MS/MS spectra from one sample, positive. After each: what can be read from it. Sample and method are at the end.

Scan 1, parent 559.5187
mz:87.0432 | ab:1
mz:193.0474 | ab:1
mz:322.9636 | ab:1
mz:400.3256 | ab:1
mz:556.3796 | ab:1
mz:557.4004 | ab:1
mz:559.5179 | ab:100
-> Composition C34H68N2NaO2+; not identified further. This ion alone may not settle the call. Retention 10.4 min.

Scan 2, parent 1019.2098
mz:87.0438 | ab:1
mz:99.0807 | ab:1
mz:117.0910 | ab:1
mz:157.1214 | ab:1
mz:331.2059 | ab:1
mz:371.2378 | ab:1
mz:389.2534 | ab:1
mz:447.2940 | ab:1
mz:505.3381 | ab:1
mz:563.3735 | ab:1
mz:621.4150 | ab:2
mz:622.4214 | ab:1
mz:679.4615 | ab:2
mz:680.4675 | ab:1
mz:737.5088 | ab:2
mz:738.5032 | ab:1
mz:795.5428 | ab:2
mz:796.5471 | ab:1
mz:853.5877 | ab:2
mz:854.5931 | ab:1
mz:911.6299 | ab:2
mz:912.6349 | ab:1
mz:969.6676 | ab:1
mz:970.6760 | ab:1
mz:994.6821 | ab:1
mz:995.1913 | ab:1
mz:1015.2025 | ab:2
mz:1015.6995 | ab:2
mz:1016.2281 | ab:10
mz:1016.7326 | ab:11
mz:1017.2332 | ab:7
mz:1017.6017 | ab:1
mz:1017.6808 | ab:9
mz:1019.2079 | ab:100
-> Fragments with one fitting formula: 117.0910 C6H13O2+, 99.0807 C6H11O+, 87.0438 C4H7O2+. Formula: undetermined. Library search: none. Retention 10.3 min.

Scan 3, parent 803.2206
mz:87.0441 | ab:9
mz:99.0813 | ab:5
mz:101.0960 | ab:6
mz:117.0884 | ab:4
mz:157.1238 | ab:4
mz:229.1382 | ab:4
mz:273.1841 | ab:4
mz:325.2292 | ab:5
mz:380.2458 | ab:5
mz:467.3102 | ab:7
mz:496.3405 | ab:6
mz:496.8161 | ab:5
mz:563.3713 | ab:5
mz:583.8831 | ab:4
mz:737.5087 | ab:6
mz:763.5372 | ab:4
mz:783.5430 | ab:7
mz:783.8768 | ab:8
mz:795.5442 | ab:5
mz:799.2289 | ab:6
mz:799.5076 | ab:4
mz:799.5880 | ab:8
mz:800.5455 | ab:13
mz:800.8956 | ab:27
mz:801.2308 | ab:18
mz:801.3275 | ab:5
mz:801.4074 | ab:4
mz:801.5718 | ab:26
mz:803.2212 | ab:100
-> Fragments with one fitting formula: 99.0813 C6H11O+, 87.0441 C4H7O2+. Formula: undetermined. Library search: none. Retention 10.2 min.

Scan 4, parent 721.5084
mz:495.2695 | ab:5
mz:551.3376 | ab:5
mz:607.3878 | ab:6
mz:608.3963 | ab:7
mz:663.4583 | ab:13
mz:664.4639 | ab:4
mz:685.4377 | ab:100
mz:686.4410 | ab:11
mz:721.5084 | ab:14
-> Tentative composition C44H70N2O4P+. This ion alone may not settle the call. Some main peaks are unassigned, so the spectrum may be mixed. Retention 10.3 min.

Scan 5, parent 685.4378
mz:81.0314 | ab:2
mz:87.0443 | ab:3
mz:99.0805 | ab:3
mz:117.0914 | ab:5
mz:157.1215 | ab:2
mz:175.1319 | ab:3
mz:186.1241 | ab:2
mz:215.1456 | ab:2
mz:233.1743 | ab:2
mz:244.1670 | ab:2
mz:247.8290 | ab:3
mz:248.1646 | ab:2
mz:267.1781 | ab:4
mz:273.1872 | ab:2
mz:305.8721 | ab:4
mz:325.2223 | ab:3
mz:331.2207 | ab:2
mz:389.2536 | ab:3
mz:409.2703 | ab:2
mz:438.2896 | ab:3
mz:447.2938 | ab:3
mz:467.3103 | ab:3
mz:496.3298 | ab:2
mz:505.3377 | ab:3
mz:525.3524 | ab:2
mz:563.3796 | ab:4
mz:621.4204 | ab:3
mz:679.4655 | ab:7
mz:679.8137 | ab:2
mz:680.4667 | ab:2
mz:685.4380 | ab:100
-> Tentative composition C42H63NaO4P+. This ion alone may not settle the call. Retention 10.3 min.

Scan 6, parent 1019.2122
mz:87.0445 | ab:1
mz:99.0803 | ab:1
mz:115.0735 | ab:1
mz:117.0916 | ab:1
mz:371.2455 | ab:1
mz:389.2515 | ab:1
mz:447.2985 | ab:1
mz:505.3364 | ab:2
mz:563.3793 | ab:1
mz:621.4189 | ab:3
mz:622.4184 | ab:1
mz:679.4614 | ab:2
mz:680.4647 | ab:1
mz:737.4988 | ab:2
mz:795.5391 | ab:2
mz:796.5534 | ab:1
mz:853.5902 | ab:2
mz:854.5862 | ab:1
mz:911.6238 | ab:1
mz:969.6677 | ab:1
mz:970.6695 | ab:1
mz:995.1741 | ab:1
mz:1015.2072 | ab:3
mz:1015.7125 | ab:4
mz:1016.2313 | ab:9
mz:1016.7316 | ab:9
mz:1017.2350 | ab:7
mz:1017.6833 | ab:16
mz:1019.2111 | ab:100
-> Fragments with one fitting formula: 117.0916 C6H13O2+, 87.0445 C4H7O2+. Formula: undetermined. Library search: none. Retention 10.3 min.

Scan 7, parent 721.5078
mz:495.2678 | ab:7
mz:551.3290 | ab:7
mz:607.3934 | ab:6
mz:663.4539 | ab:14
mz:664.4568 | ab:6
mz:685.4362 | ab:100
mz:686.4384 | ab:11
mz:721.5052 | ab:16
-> Tentative composition C44H70N2O4P+. This ion alone may not settle the call. Some main peaks are unassigned, so the spectrum may be mixed. Retention 10.3 min.

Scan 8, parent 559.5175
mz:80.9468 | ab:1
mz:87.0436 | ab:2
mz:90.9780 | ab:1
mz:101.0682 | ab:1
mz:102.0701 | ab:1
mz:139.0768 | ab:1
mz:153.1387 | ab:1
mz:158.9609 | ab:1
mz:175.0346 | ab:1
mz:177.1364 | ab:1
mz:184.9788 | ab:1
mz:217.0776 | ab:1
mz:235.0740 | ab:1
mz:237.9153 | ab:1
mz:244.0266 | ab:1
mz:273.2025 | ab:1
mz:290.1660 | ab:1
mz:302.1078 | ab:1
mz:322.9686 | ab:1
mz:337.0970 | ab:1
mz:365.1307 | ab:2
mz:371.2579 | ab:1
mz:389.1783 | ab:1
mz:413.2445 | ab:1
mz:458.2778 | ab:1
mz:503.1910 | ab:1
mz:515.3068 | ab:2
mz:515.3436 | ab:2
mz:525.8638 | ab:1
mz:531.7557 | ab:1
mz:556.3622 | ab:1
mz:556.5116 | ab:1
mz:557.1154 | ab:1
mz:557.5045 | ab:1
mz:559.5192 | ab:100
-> Composition C34H68N2NaO2+; not identified further. This ion alone may not settle the call. Retention 10.4 min.

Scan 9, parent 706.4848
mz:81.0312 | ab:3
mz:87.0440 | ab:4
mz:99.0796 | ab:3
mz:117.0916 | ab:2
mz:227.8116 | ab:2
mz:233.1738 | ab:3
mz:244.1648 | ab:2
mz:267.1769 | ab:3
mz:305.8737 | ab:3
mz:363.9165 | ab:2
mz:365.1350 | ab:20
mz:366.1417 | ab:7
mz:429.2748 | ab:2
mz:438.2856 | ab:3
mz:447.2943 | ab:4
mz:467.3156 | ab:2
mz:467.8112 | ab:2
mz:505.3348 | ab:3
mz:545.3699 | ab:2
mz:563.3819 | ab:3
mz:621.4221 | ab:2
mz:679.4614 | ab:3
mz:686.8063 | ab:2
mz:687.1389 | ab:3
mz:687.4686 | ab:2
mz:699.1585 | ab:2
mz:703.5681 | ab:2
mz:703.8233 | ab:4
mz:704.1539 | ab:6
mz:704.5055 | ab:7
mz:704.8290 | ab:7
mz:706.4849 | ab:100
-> Fragments with one fitting formula: 117.0916 C6H13O2+, 87.0440 C4H7O2+. Formula: undetermined. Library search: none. Retention 10.4 min.

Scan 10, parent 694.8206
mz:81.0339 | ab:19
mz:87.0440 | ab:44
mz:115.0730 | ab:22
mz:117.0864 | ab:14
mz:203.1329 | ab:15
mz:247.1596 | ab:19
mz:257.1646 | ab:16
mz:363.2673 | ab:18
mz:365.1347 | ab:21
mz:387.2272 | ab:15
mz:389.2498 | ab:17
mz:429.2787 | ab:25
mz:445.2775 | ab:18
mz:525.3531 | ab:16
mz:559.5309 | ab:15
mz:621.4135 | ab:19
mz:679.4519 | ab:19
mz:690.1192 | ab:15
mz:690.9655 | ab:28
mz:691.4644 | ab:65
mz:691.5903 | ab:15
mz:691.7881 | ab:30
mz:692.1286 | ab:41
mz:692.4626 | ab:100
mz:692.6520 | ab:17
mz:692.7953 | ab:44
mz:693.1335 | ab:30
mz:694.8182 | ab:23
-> Fragments with one fitting formula: 87.0440 C4H7O2+, 81.0339 C5H5O+. Formula: undetermined. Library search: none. Retention 10.4 min.

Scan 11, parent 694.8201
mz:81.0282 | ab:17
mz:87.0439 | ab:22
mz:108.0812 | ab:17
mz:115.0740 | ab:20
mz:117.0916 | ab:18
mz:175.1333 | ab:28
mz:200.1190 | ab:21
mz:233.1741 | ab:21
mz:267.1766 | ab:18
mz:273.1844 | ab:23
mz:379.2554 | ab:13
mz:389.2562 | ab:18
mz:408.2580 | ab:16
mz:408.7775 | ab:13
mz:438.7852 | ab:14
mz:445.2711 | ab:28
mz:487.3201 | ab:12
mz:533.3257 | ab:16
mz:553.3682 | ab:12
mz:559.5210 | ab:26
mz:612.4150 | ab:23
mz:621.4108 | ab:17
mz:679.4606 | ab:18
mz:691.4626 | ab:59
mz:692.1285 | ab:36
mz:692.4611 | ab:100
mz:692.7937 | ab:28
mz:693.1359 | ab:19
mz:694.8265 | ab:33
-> Fragments with one fitting formula: 117.0916 C6H13O2+, 108.0812 C7H10N+, 87.0439 C4H7O2+. Formula: undetermined. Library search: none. Retention 10.4 min.

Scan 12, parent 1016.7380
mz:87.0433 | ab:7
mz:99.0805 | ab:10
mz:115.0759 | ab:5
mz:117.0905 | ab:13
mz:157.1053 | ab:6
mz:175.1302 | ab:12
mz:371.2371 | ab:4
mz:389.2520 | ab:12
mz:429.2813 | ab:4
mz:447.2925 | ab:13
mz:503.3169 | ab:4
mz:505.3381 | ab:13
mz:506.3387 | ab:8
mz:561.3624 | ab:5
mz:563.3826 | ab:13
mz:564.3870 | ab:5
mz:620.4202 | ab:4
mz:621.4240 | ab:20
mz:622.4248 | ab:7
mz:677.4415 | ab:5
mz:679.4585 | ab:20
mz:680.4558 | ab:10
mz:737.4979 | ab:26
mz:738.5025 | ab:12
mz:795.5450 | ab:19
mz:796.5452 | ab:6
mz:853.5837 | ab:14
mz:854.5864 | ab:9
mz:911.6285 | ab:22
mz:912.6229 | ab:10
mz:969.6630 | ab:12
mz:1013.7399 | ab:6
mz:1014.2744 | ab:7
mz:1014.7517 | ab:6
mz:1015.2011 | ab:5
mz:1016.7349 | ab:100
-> Fragments with one fitting formula: 115.0759 C6H11O2+, 99.0805 C6H11O+, 87.0433 C4H7O2+. Formula: undetermined. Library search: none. Retention 10.4 min.

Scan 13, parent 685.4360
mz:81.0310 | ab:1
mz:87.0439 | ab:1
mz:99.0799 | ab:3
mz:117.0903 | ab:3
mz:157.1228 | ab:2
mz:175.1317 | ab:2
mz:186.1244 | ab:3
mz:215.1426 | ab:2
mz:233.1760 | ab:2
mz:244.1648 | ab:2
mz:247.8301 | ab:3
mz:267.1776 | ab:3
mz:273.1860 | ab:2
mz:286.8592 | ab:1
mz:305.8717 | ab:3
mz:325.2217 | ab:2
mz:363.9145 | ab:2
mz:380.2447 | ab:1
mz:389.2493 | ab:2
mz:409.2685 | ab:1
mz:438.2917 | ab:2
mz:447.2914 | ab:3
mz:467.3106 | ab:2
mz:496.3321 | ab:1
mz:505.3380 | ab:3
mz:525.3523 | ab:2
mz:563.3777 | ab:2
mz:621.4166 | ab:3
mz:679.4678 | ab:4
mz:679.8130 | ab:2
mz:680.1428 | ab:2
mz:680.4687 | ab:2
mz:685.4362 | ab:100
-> Tentative composition C42H63NaO4P+. This ion alone may not settle the call. Retention 10.3 min.

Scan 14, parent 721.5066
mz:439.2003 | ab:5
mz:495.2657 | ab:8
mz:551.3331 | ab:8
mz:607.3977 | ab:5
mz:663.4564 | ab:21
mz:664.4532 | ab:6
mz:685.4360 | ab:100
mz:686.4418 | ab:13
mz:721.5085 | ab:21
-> Tentative composition C44H70N2O4P+. This ion alone may not settle the call. Some main peaks are unassigned, so the spectrum may be mixed. Retention 10.3 min.

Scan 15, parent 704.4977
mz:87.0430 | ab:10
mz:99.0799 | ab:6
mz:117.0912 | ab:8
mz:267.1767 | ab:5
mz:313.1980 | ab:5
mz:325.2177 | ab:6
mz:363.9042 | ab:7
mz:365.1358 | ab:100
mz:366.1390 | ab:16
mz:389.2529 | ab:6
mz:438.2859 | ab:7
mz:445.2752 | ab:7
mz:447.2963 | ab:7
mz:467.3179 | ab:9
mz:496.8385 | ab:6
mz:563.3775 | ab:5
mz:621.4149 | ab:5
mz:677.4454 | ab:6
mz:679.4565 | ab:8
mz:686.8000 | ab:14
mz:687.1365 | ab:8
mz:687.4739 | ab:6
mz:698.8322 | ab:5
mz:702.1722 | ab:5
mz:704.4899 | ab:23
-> Fragments with one fitting formula: 117.0912 C6H13O2+. Formula candidates: C43H66N3O5+, score 0.21. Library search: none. Retention 10.4 min.

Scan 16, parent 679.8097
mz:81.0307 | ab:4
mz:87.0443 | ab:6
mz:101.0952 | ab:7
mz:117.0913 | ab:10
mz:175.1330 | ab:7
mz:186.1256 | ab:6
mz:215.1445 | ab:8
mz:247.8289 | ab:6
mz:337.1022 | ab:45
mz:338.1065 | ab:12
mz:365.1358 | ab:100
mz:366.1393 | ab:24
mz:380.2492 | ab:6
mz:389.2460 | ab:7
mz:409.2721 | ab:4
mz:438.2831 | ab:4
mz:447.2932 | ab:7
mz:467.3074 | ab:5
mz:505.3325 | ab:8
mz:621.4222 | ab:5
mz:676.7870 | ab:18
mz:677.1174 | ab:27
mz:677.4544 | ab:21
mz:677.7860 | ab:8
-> Fragments with one fitting formula: 117.0913 C6H13O2+, 87.0443 C4H7O2+. Formula: undetermined. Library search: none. Retention 10.2 min.

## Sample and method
Organism: Homo sapiens
Mass spectrometer: maXis
Material: feces
Data set: Danone fermentation study
